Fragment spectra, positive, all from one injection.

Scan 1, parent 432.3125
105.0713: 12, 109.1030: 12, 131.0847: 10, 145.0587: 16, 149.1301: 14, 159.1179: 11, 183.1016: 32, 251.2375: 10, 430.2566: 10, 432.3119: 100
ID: Fragments with one fitting formula: 131.0847 C10H11+. Retention 396 s.

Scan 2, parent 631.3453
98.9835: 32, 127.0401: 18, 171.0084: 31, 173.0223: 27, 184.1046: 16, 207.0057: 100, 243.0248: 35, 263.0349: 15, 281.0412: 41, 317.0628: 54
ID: Unknown. Retention 410 s.

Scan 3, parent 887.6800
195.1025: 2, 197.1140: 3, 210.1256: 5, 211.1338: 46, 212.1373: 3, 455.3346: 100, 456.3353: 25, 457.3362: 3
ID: Tentative composition C48H96NaO12+. Another ion of the same compound would help confirm this. Retention 431 s.

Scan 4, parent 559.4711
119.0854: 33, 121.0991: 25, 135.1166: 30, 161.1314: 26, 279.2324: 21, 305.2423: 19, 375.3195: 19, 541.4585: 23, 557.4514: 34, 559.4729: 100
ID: Tentative composition C36H63O4+. Retention 523 s.

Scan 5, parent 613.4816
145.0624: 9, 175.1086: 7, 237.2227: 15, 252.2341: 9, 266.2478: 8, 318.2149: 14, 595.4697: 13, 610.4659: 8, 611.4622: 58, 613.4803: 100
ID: Tentative composition C34H65N2O7+. This scan alone may not settle the call. Retention 563 s.

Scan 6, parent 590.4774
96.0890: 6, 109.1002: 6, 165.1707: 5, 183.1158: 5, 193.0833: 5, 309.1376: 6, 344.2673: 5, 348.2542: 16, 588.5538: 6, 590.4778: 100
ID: Fragments with one fitting formula: 109.1002 C8H13+. Retention 619 s.

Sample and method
Source: Mus musculus
MS platform: impact
This injection: method: C18 RP-UHPLC, Bruker Maxis Impact, positive ESI; health: healthy; material: caecum tissue; extract: methanol-water (1:1)
Study: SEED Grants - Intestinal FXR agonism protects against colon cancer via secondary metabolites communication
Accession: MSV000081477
